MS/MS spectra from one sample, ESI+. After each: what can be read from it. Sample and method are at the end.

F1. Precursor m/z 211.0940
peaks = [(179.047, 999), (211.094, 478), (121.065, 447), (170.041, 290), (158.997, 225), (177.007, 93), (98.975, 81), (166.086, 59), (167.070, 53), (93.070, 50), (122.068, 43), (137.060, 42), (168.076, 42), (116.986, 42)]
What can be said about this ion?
Formula: undetermined. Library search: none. Eluted at 1.1 min.

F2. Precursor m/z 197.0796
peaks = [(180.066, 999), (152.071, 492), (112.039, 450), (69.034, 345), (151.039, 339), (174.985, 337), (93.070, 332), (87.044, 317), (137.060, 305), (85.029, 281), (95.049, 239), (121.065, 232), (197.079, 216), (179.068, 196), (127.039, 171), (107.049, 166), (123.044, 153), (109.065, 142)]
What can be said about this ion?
Neutral losses: H2O to 179.068, C2H6O to 151.039. By mass alone: 127.039 C6H7O3+, 121.065 C8H9O+, 109.065 C7H9O+, 107.049 C7H7O+, 95.049 C6H7O+, 93.070 C7H9+, 87.044 C4H7O2+, 85.029 C4H5O2+, 69.034 C4H5O+. Formula: undetermined. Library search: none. Eluted at 1.1 min.

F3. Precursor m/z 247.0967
peaks = [(151.076, 999, "C9H11O2+ loss of C5H4O2"), (124.087, 702), (187.096, 633), (179.070, 527, "C10H11O3+ loss of C4H4O"), (171.081, 480, "C12H11O+ loss of C2H4O3"), (81.034, 436, "C5H5O+"), (201.092, 417, "C13H13O2+ loss of CH2O2"), (167.107, 403), (157.065, 362, "C11H9O+ loss of C3H6O3"), (88.076, 353), (170.081, 351), (159.080, 302, "C11H11O+ loss of C3H4O3"), (121.065, 293, "C8H9O+"), (189.091, 290, "C12H13O2+ loss of C2H2O2"), (107.049, 286, "C7H7O+"), (183.080, 280, "C13H11O+ loss of CH2O2 + H2O"), (229.086, 272, "C14H13O3+ loss of H2O"), (85.065, 256, "C5H9O+")]
Which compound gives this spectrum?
C14H15O4+; most likely C14H14O4 as [M+H]+. No structure assigned. Confidence 0.76. Eluted at 1.2 min.

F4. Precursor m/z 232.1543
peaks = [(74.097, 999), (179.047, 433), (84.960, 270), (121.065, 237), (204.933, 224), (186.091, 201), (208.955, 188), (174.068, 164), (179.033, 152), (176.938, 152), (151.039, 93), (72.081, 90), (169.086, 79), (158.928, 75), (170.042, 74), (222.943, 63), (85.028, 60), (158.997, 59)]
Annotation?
Ion formula C11H22NO4+; adduct and structure open. Some main peaks are unassigned, so the spectrum may be mixed. Eluted at 1.2 min.

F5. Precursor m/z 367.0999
peaks = [(367.100, 999, "precursor"), (181.083, 377, "C8H14NaO3+"), (90.977, 93), (140.068, 74), (171.101, 68), (299.768, 53), (81.101, 44), (105.990, 40)]
Best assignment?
C15H20NaO9+; most likely C15H20O9 as [M+Na]+. No structure assigned. Another ion of the same compound would help confirm this. Confidence 0.87. Eluted at 1.2 min.

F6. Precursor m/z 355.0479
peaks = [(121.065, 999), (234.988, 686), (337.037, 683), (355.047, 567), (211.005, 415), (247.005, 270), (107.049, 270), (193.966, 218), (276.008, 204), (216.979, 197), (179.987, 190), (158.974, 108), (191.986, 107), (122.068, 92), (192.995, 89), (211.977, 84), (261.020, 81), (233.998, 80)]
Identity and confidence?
Neutral losses: H2O to 337.037. Tentative formulas, best first: C15H15O8S+ (90% of fragment height). If right, neutral C15H14O8S, [M+H]+. Assuming C15H15O8S+: peaks explained: 337.037 C15H13O7S+, 247.005 C12H7O4S+, 216.979 C7H5O6S+, 211.005 C9H7O4S+, 192.995 C9H5O3S+, 158.974 C5H3O4S+, 121.065 C8H9O+, 107.049 C7H7O+. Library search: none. Eluted at 1.2 min.

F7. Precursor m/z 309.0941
peaks = [(147.044, 999, "C9H7O2+"), (309.094, 591, "precursor"), (209.154, 362), (227.165, 106), (203.053, 91, "C6H12NaO6+"), (148.047, 78), (121.064, 69, "C8H9O+"), (151.112, 67, "C10H15O+"), (197.044, 56, "C9H9O5+"), (167.034, 53, "C8H7O4+"), (133.101, 48, "C10H13+"), (85.065, 48, "C5H9O+"), (121.078, 46), (291.084, 44, "C13H16NaO6+ loss of H2O")]
Identity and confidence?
Ion formula probably C13H18NaO7+. This scan alone may not settle the call. Confidence 0.77. Eluted at 1.2 min.

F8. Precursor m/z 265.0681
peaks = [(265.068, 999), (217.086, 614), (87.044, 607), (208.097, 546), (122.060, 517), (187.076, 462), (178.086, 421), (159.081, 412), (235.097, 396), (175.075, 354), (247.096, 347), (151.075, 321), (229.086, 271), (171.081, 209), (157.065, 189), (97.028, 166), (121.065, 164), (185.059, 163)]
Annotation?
Ion formula C11H14NaO6+; adduct and structure open. Another ion of the same compound would help confirm this. Eluted at 1.2 min.

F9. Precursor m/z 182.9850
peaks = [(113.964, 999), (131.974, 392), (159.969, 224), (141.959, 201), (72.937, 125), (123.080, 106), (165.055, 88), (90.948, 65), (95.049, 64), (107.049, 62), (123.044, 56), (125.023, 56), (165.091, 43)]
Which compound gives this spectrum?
Reads as iron adduct ion (FeC5H7N2O2+). Confidence 0.93. Eluted at 1.3 min.

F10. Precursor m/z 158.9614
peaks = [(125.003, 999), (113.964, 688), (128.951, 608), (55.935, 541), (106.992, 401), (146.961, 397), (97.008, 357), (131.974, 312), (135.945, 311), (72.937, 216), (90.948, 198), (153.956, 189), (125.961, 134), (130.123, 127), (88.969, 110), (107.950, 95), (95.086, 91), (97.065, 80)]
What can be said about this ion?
Likely inorganic or metal-containing ion. Confidence 0.80. Eluted at 1.3 min.

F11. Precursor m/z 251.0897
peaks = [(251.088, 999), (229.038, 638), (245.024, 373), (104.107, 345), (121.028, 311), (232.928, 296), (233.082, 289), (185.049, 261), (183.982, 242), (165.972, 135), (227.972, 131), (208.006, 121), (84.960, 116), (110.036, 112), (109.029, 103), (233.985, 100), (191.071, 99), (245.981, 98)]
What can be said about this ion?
Ion formula probably C11H16NaO5+. Another ion of the same compound would help confirm this. Some main peaks are unassigned, so the spectrum may be mixed. Eluted at 1.3 min.

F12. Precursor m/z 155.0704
peaks = [(113.964, 999), (81.070, 870, "C6H9+ loss of C2H2O3"), (111.044, 798, "C6H7O2+ loss of C2H4O"), (109.065, 723, "C7H9O+ loss of CH2O2"), (72.937, 513), (137.060, 474, "C8H9O2+ loss of H2O"), (131.974, 459), (155.070, 376, "precursor"), (67.055, 375, "C5H7+ loss of C3H4O3"), (95.049, 347, "C6H7O+ loss of C2H4O2"), (68.050, 263), (127.075, 250, "C7H11O2+ loss of CO"), (83.049, 231, "C5H7O+ loss of C3H4O2"), (95.085, 208), (128.143, 190), (90.948, 186), (97.065, 163, "C6H9O+ loss of C2H2O2"), (69.070, 160, "C5H9+ loss of C3H2O3")]
What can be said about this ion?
Ion formula C8H11O3+; adduct and structure open. Confidence 1.00. Eluted at 1.3 min.

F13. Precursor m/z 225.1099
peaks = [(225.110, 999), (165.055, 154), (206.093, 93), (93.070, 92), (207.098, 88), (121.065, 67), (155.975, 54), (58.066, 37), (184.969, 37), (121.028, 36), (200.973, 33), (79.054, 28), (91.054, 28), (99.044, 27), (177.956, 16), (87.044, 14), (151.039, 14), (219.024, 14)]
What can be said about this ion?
Ion formula probably C10H18NaO4+. This scan alone may not settle the call. Eluted at 1.3 min.

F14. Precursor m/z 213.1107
peaks = [(169.086, 999, "C9H13O3+ loss of C2H4O"), (195.101, 710, "C11H15O3+ loss of H2O"), (213.109, 459), (151.075, 420, "C9H11O2+ loss of C2H6O2"), (167.034, 393), (107.085, 380, "C8H11+"), (177.091, 314, "C11H13O2+ loss of 2 H2O"), (149.096, 303, "C10H13O+ loss of CH2O2 + H2O"), (169.050, 263, "C8H9O4+ loss of C3H8"), (153.091, 244, "C9H13O2+ loss of C2H4O2"), (131.086, 241, "C10H11+ loss of CH6O4"), (135.081, 206, "C9H11O+ loss of C2H6O3"), (88.076, 183), (121.101, 155, "C9H13+ loss of C2H4O4"), (107.049, 147, "C7H7O+"), (196.104, 139), (170.090, 136), (109.065, 132, "C7H9O+")]
What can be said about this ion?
C11H17O4+; most likely C11H16O4 as [M+H]+. No structure assigned. This scan alone may not settle the call. Confidence 0.81. Eluted at 1.3 min.
Candidates for C11H16O4 [M+H]+, with the chance of each: Piterrione D, CC(=O)CCC1=C(CC(C)O)C(=O)OC1 11%; 6,7-dihydroxy-2-propyl-2,4-octadien-4-olide, CCCC1=CC(=CC(O)C(C)O)OC1=O 3%; something else 86%

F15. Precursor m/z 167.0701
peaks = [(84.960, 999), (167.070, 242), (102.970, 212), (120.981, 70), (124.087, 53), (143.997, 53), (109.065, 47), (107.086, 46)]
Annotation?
Ion formula C9H11O3+; adduct and structure open. This scan alone may not settle the call. Some main peaks are unassigned, so the spectrum may be mixed. Eluted at 1.3 min.

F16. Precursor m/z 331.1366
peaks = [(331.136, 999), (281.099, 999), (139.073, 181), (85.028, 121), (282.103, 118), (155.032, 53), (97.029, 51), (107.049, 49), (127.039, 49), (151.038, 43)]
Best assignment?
By mass alone: 97.029 C5H5O2+, 85.028 C4H5O2+. Tentative formulas, best first: C13H24NaO8+ (67% of fragment height). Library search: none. Eluted at 1.3 min.

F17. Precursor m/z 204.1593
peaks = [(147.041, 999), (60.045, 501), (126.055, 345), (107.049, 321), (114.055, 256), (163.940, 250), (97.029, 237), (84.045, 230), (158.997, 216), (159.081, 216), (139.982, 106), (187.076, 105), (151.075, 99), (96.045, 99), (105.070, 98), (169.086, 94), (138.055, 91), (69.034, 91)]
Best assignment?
Ion formula C10H22NO3+; adduct and structure open. Some main peaks are unassigned, so the spectrum may be mixed. Eluted at 1.3 min.

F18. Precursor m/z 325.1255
peaks = [(163.039, 999, "C9H7O3+"), (325.125, 879, "precursor"), (250.082, 176, "C11H15NaO5+•"), (127.075, 170, "C7H11O2+"), (97.029, 137, "C5H5O2+"), (81.070, 106, "C6H9+"), (85.029, 105, "C4H5O2+"), (164.043, 53), (213.007, 41)]
What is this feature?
Ion formula probably C14H22NaO7+. Confidence 0.51. Eluted at 1.3 min.

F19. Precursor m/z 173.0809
peaks = [(137.060, 999, "C8H9O2+ loss of 2 H2O"), (109.065, 734, "C7H9O+ loss of CH2O2 + H2O"), (81.070, 515, "C6H9+ loss of C2H4O4"), (150.014, 468), (148.977, 432), (127.075, 400, "C7H11O2+ loss of CH2O2"), (122.019, 271), (111.044, 261, "C6H7O2+ loss of C2H6O2"), (130.966, 248), (130.123, 214), (155.070, 193, "C8H11O3+ loss of H2O"), (156.138, 169), (128.143, 165), (173.081, 157, "precursor"), (107.049, 131, "C7H7O+ loss of CH6O3"), (100.112, 103), (132.004, 99), (95.085, 99, "C7H11+ loss of CH2O4")]
Which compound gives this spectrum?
C8H13O4+; most likely C8H12O4 as [M+H]+. No structure assigned. Confidence 0.79. Eluted at 1.4 min.

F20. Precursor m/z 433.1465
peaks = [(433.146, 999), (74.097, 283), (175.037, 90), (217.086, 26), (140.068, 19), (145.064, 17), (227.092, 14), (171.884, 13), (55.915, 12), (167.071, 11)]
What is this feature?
Ion formula probably C20H26NaO9+. This scan alone may not settle the call. Eluted at 1.4 min.

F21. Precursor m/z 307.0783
peaks = [(307.078, 999, "precursor"), (185.042, 232, "C6H10NaO5+"), (145.026, 76, "C7H6NaO2+"), (127.075, 56, "C7H11O2+"), (79.054, 24, "C6H7+"), (99.080, 23, "C6H11O+"), (149.096, 20, "C10H13O+"), (207.138, 20), (81.070, 19, "C6H9+"), (267.020, 15), (153.090, 15), (107.049, 14, "C7H7O+"), (247.119, 14), (120.078, 12), (55.017, 11)]
What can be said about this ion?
Tentatively Helicid, O=Cc1ccc(OC2OC(CO)C(O)C(O)C2O)cc1 or a related isomer (C13H16O7, [M+Na]+). Confidence 0.64. Eluted at 1.4 min.
Candidates for C13H16O7 [M+Na]+, with the chance of each: Helicin, O=Cc1ccccc1OC1OC(CO)C(O)C(O)C1O 25%; Helicid, O=Cc1ccc(OC2OC(CO)C(O)C(O)C2O)cc1 13%; Benzoyl-beta-D-glucoside, O=C(OC1OC(CO)C(O)C(O)C1O)c1ccccc1 5%; something else 57%

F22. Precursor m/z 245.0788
peaks = [(167.070, 999, "C9H11O3+ loss of C3H3NaO"), (245.079, 783, "precursor"), (121.064, 345, "C8H9O+"), (199.096, 201), (139.075, 172, "C8H11O2+"), (151.076, 108, "C9H11O2+ loss of C3H3NaO2"), (107.049, 99, "C7H7O+"), (168.074, 93), (193.086, 88, "C11H13O3+ loss of CHNaO"), (125.060, 87, "C7H9O2+"), (211.096, 86), (165.091, 82, "C10H13O2+ loss of C2HNaO2"), (93.070, 79, "C7H9+"), (171.066, 70, "C8H11O4+ loss of C4H3Na"), (123.080, 69, "C8H11O+"), (181.086, 69, "C10H13O3+ loss of C2HNaO"), (183.101, 66), (139.039, 64, "C7H7O3+")]
Best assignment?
C12H14NaO4+; most likely C12H14O4 as [M+Na]+. No structure assigned. Another ion of the same compound would help confirm this. Confidence 0.82. Eluted at 1.4 min.

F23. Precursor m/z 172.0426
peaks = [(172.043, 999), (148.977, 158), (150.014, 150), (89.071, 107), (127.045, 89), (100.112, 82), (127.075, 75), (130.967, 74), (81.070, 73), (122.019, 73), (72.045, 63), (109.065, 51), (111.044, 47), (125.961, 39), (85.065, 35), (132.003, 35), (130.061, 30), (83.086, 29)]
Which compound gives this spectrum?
Ion formula probably C7H10NO2S+. This spectrum alone may not be enough to confirm it. Eluted at 1.4 min.

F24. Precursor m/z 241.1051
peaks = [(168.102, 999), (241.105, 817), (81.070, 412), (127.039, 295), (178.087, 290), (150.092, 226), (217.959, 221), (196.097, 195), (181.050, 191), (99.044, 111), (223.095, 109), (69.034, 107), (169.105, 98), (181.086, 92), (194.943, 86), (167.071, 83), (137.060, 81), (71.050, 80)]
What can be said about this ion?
Neutral losses: H2O to 223.095. By mass alone: 167.071 C9H11O3+, 150.092 C9H12NO+, 127.039 C6H7O3+, 99.044 C5H7O2+, 81.070 C6H9+, 71.050 C4H7O+, 69.034 C4H5O+. Formula: undetermined. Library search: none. Eluted at 1.4 min.

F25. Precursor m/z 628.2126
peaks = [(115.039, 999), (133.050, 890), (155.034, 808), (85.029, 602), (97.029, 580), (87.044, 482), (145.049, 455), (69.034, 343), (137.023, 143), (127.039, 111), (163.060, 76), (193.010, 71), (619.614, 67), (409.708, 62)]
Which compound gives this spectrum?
By mass alone: 127.039 C6H7O3+, 115.039 C5H7O3+, 97.029 C5H5O2+, 87.044 C4H7O2+, 85.029 C4H5O2+, 69.034 C4H5O+. Formula: undetermined. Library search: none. Eluted at 1.4 min.

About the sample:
Species: Mus musculus
Mass spectrometer: Q Exactive
Preparation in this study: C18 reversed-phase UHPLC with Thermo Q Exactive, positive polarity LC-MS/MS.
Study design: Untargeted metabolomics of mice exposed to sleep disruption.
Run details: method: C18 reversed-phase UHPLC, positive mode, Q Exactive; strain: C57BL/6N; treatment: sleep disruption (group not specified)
Project: ONR MouseStudy
Tags: Sleep disruption
